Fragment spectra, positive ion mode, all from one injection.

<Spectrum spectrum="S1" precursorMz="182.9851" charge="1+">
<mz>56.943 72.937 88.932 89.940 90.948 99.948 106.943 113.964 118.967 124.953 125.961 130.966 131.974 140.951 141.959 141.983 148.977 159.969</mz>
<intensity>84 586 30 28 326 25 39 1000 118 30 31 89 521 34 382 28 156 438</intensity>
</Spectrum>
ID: Likely inorganic or metal-containing ion. (p = 0.80). Elutes at 3 s.

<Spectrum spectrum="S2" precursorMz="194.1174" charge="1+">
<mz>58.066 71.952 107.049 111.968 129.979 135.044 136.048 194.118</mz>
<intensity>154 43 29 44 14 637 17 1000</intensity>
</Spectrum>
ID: Tentatively (4-carboxyphenyl)methyl-trimethylazanium, C[N+](C)(C)Cc1ccc(C(=O)O)cc1 or a related isomer (C11H16NO2, [M]+). (p = 0.52). Elutes at 3 s.
Annotated peaks: 194.118 C11H16NO2+ precursor; 135.044 C8H7O2+ loss of C3H9N; 107.049 C7H7O+ loss of C4H9NO; 58.066 C3H8N+
Ranked candidates for C11H16NO2 [M]+: (4-carboxyphenyl)methyl-trimethylazanium, C[N+](C)(C)Cc1ccc(C(=O)O)cc1, p=48%; (3-carboxyphenyl)methyl-trimethylazanium, C[N+](C)(C)Cc1cccc(C(=O)O)c1, p=6%; something else, p=46%

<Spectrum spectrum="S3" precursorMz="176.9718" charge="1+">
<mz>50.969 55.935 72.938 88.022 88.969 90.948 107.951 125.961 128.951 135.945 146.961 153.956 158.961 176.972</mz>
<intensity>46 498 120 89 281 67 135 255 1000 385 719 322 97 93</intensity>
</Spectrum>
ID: Likely inorganic or metal-containing ion. (p = 0.80). Elutes at 3 s.

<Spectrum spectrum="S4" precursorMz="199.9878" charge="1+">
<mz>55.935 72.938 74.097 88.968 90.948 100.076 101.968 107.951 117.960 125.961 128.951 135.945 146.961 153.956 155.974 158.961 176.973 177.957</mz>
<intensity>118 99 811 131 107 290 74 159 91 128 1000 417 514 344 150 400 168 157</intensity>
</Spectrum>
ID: Likely inorganic or metal-containing ion. (p = 0.80). Elutes at 3 s.

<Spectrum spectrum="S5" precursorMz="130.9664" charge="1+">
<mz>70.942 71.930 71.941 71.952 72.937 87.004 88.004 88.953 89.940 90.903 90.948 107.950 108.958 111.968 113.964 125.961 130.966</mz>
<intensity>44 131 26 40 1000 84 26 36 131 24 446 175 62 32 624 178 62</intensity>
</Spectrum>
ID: Likely inorganic or metal-containing ion. (p = 0.80). Elutes at 4 s.

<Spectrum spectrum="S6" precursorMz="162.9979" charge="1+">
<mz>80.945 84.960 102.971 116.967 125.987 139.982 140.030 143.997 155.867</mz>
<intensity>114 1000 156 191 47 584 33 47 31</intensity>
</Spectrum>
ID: Likely inorganic or metal-containing ion. (p = 0.80). Elutes at 4 s.

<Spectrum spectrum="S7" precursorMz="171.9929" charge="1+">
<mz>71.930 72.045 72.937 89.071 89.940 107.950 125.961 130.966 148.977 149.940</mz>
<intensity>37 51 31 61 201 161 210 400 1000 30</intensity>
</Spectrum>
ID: Likely inorganic or metal-containing ion. (p = 0.80). Elutes at 4 s.

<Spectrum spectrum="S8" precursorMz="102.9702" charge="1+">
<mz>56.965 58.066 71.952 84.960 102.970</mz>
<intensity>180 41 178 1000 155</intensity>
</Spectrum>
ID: Likely inorganic or metal-containing ion. (p = 0.80). Elutes at 7 s.

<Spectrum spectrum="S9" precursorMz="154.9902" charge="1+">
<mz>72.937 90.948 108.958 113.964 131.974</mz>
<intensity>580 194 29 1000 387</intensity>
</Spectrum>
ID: Likely inorganic or metal-containing ion. (p = 0.80). Elutes at 8 s.

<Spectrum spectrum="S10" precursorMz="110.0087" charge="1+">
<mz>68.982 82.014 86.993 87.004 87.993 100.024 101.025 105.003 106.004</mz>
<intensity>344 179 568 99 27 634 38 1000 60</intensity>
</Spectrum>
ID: Reads as magnesium adduct ion (MgC3H4NO2+). (p = 0.96). Elutes at 12 s.

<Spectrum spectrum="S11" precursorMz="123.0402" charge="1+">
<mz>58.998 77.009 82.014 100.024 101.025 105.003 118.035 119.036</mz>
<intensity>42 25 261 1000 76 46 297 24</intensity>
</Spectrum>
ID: Reads as magnesium adduct ion (MgC4H7N2O+). (p = 0.89). Elutes at 12 s.

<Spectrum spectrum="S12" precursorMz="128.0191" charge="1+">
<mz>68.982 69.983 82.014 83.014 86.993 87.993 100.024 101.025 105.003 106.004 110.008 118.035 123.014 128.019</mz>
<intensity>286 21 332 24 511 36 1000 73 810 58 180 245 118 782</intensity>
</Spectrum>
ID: Reads as magnesium adduct ion (MgC3H6NO3+). (p = 0.73). Elutes at 12 s.

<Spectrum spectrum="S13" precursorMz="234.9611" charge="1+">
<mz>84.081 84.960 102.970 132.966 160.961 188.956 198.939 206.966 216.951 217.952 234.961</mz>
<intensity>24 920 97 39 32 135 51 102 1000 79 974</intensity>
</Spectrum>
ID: Likely inorganic or metal-containing ion. (p = 0.80). Elutes at 13 s.

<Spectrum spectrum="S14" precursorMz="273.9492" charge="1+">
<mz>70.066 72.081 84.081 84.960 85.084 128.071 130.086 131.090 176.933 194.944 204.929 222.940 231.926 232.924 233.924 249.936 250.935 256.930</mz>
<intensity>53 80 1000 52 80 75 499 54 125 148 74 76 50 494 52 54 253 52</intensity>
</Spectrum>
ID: Likely inorganic or metal-containing ion. (p = 0.80). Elutes at 13 s.

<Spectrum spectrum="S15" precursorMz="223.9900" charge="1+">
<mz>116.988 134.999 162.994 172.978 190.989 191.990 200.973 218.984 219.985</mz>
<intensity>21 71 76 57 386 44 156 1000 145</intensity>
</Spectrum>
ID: Likely metal adduct ion. (p = 0.58). Elutes at 13 s.

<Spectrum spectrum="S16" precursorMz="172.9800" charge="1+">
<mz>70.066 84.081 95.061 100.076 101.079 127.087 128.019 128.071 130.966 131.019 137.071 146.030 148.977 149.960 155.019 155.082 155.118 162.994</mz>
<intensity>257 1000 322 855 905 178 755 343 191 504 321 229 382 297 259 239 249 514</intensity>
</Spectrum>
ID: Likely inorganic or metal-containing ion. A better scan would help confirm this. (p = 0.78). Elutes at 13 s.

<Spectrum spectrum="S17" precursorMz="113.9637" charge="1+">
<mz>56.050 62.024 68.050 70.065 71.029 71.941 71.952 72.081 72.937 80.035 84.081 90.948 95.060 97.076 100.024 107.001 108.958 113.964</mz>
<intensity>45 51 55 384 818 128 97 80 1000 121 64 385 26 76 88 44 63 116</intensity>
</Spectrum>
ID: Reads as iron adduct ion (FeC2H4NO+). (p = 0.97). Elutes at 14 s.

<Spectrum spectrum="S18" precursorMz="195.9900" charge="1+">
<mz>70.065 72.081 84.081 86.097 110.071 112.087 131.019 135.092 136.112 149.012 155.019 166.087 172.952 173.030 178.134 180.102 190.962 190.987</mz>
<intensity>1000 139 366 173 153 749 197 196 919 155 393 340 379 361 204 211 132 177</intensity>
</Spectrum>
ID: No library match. Formula: undetermined. Elutes at 14 s.

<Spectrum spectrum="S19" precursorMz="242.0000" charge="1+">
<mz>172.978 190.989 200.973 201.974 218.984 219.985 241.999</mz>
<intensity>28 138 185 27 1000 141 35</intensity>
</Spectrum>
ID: Likely inorganic or metal-containing ion. (p = 0.80). Elutes at 14 s.

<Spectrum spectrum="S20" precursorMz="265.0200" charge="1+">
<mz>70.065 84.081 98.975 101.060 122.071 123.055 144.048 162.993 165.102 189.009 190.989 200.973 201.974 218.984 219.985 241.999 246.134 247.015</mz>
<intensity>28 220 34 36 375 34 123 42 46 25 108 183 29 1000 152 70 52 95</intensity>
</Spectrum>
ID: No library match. Formula: undetermined. Elutes at 14 s.

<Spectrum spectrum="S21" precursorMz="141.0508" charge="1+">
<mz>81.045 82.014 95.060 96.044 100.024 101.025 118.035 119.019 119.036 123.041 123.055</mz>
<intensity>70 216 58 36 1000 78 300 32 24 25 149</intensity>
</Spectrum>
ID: Reads as magnesium adduct ion (MgC4H9N2O2+). A better scan would help confirm this. (p = 0.75). Elutes at 14 s.

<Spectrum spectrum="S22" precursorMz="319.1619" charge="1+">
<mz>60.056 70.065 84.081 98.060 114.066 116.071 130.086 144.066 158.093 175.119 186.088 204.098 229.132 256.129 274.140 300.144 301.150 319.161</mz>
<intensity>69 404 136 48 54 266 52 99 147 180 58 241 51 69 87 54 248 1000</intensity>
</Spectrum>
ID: C12H23N4O6+; most likely C12H22N4O6 as [M+H]+. No structure assigned. Class: Carboxylic acids and derivatives. (p = 0.86). Elutes at 15 s.
Annotated peaks: 319.161 C12H23N4O6+ precursor; 301.150 C12H21N4O5+ loss of H2O; 300.144 C12H20N4O5+•; 274.140 C11H20N3O5+ loss of CH3NO; 256.129 C11H18N3O4+ loss of CH5NO2; 204.098 C7H14N3O4+; 186.088 C7H12N3O3+; 175.119 C6H15N4O2+; 158.093 C6H12N3O2+; 144.066 C6H10NO3+; 130.086 C6H12NO2+; 116.071 C5H10NO2+; 114.066 C4H8N3O+; 98.060 C5H8NO+; 84.081 C5H10N+; 70.065 C4H8N+
Ranked candidates for C12H22N4O6 [M+H]+: Imidazolone A, NC(CCCN=C1NC(=O)C(CC(O)C(O)CO)N1)C(=O)O, p=32%; NC1=NC(CC(O)C(O)CO)C(=O)N1CCCC(N)C(=O)O, p=9%; N=C1NC(=O)C(CC(O)C(O)CO)N1CCCC(N)C(=O)O, p=7%; CC1(O)NC(=NCCCC(N)C(=O)O)NC(C)(C(=O)O)C1O, p=4%; something else, p=48%

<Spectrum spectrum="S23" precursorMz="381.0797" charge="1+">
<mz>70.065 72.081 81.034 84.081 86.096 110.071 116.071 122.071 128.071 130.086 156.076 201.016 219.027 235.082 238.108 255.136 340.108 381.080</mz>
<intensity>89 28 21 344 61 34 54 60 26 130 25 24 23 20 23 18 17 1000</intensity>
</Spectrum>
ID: Likely inorganic or metal-containing ion. A better scan would help confirm this. (p = 0.78). Elutes at 16 s.

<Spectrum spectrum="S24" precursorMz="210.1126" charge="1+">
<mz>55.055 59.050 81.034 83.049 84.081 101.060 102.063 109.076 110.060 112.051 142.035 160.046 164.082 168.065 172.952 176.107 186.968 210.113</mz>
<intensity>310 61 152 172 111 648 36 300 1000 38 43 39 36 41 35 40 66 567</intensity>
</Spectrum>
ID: C11H16NO3+; most likely C11H15NO3 as [M+H]+. No structure assigned. (p = 0.77). Elutes at 16 s.
Annotated peaks: 210.113 C11H16NO3+ precursor; 168.065 C8H10NO3+ loss of C3H6; 110.060 C6H8NO+; 101.060 C5H9O2+; 84.081 C5H10N+; 83.049 C5H7O+; 81.034 C5H5O+; 59.050 C3H7O+; 55.055 C4H7+

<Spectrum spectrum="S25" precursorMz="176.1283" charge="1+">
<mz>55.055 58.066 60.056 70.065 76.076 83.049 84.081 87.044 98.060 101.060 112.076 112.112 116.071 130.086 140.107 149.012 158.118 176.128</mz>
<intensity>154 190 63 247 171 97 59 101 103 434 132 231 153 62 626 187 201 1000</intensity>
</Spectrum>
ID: Tentatively 5-(2-hydroxypropylamino)pentanoic acid, CC(O)CNCCCCC(=O)O (C8H17NO3, [M+H]+). (p = 0.62). Elutes at 17 s.
Annotated peaks: 176.128 C8H18NO3+ precursor; 158.118 C8H16NO2+ loss of H2O; 140.107 C8H14NO+ loss of 2 H2O; 130.086 C6H12NO2+ loss of C2H6O; 116.071 C5H10NO2+ loss of C3H8O; 112.112 C7H14N+ loss of CH2O2 + H2O; 112.076 C6H10NO+ loss of C2H8O2; 101.060 C5H9O2+ loss of C3H9NO; 98.060 C5H8NO+ loss of C3H10O2; 87.044 C4H7O2+ loss of C4H11NO; 84.081 C5H10N+ loss of C3H8O3; 83.049 C5H7O+ loss of C3H11NO2; 76.076 C3H10NO+; 70.065 C4H8N+; 58.066 C3H8N+; 55.055 C4H7+
Ranked candidates for C8H17NO3 [M+H]+: 5-(2-hydroxypropylamino)pentanoic acid, CC(O)CNCCCCC(=O)O, p=62%; 5-(3-hydroxypropylamino)pentanoic acid, O=C(O)CCCCNCCCO, p=9%; something else, p=29%

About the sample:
Source: Rattus norvegicus
MS platform: Q Exactive
Preparation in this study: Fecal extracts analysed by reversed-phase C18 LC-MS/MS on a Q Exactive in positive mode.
Run details: treatment: control diet; material: feces
Dataset: ONR Primary - Rat - fecal
